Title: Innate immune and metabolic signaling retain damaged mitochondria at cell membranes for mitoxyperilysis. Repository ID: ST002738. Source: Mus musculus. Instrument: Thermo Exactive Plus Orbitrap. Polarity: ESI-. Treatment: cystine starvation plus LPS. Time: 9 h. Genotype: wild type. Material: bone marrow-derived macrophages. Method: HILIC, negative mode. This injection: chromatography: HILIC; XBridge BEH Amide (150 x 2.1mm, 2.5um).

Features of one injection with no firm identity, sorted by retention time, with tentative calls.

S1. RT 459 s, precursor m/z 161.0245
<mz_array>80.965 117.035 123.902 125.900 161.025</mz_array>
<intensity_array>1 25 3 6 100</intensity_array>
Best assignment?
Tentatively 4-Hydroxycoumarin, O=c1cc(O)c2ccccc2o1 (C9H6O3, [M-H]-). Class: Coumarins and derivatives.
Peak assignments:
  117.035: C8H5O-
  161.025: precursor
Chance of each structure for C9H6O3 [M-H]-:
  4-Hydroxycoumarin, O=c1cc(O)c2ccccc2o1 0.53
  other 0.47

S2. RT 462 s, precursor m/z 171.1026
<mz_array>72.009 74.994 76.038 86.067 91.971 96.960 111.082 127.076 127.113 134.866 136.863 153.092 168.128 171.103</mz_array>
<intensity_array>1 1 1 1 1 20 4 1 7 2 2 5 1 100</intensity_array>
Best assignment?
The ion is C9H15O3-.

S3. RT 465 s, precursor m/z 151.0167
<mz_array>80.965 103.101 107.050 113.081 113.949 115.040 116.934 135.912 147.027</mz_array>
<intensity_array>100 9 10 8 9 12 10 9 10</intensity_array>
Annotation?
Best ion formula, uncertain: C5H8ClO3-. Some main peaks are unassigned, so the spectrum may be mixed.

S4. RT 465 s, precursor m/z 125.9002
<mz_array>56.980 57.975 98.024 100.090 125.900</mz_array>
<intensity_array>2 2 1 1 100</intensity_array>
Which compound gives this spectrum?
Likely inorganic or metal-containing ion. The spectrum may be mixed.

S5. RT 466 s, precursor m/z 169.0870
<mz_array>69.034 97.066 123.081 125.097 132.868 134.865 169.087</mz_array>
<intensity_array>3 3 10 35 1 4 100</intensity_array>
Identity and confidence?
Best ion formula, uncertain: C9H13O3-. This spectrum alone may not be enough to confirm it.
Peak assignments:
  69.034: C4H5O-
  97.066: C6H9O-
  123.081: C8H11O-
  125.097: C8H13O-
  169.087: precursor

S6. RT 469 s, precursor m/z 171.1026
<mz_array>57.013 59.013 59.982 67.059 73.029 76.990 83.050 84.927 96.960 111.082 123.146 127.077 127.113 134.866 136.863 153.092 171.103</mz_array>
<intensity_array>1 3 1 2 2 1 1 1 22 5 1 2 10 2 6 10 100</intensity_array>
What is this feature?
The ion is C9H15O3-.
Peak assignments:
  59.013: C2H3O2-
  73.029: C3H5O2-
  83.050: C5H7O-
  111.082: C7H11O-
  127.077: C7H11O2-
  127.113: C8H15O-
  153.092: C9H13O2-
  171.103: precursor

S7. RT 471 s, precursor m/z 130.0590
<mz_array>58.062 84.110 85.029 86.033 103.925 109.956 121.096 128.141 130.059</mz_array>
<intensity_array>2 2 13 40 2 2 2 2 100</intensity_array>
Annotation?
The ion is C6H9O3-. What was isolated is the M+1 isotope of that ion.

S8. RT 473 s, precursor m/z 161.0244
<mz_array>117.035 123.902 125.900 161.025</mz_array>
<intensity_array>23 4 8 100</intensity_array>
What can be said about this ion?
Tentatively 4-Hydroxycoumarin, O=c1cc(O)c2ccccc2o1 (C9H6O3, [M-H]-). Class: Coumarins and derivatives.
Peak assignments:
  117.035: C8H5O-
  161.025: precursor
Chance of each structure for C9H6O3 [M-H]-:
  4-Hydroxycoumarin, O=c1cc(O)c2ccccc2o1 0.53
  other 0.47

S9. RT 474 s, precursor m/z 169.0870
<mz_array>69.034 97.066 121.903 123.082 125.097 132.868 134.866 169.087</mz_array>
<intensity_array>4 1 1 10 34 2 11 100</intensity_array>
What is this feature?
Best ion formula, uncertain: C9H13O3-. This spectrum alone may not be enough to confirm it.
Peak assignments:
  69.034: C4H5O-
  123.082: C8H11O-
  125.097: C8H13O-
  169.087: precursor

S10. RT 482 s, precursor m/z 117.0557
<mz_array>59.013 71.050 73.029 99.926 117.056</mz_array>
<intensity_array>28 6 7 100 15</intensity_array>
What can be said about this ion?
The ion is C5H9O3-. The spectrum may be mixed.

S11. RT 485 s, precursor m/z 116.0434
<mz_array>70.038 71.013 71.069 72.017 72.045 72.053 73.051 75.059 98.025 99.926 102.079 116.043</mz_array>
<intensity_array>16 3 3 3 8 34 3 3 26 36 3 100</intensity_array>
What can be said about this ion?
The ion is C5H7O3-. What was isolated is the M+1 isotope of that ion.

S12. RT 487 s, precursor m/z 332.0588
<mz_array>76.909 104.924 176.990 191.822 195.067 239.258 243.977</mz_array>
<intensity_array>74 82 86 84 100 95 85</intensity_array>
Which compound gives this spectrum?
Best ion formula, uncertain: C11H15ClN5O3S-. A better scan would help confirm this. Some main peaks are unassigned, so the spectrum may be mixed.

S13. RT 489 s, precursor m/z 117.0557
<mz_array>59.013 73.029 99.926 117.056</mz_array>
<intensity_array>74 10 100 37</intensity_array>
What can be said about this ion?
The ion is C5H9O3-. The spectrum may be mixed.

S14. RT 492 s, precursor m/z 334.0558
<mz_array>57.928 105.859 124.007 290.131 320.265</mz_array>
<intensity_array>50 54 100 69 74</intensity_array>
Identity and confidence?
Best ion formula, uncertain: C11H15ClN5O3S-. What was isolated is the M+2 isotope of that ion.

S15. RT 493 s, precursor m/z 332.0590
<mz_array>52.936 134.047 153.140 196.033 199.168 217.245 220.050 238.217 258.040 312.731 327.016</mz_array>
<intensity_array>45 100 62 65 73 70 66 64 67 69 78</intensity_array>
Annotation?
Tentatively 5'-methylthioadenosine, CSCC1OC(n2cnc3c(N)ncnc32)C(O)C1O (C11H15N5O3S, [M+Cl]-). Some main peaks are unassigned, so the spectrum may be mixed.

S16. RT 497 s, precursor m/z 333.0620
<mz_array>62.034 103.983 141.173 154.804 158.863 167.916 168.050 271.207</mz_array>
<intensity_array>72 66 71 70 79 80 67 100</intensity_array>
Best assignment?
Best ion formula, uncertain: C11H15ClN5O3S-. What was isolated is the M+1 isotope of that ion.

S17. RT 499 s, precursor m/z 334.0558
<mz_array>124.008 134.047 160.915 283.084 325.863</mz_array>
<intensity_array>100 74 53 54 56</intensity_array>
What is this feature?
Tentatively 5'-methylthioadenosine, CSCC1OC(n2cnc3c(N)ncnc32)C(O)C1O (C11H15N5O3S, [M+Cl]-). What was isolated is the M+2 isotope of that ion.

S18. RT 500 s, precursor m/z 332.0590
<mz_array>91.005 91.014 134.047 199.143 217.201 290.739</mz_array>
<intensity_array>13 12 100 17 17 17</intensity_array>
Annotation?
Tentatively 5'-methylthioadenosine, CSCC1OC(n2cnc3c(N)ncnc32)C(O)C1O (C11H15N5O3S, [M+Cl]-).
Peak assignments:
  134.047: C5H4N5-
Chance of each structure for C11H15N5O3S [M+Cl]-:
  5'-methylthioadenosine, CSCC1OC(n2cnc3c(N)ncnc32)C(O)C1O 0.64
  other 0.36

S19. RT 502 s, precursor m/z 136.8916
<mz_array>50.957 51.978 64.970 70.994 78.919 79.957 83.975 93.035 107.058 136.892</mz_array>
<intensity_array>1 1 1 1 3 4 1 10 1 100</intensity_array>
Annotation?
Likely inorganic or metal-containing ion.
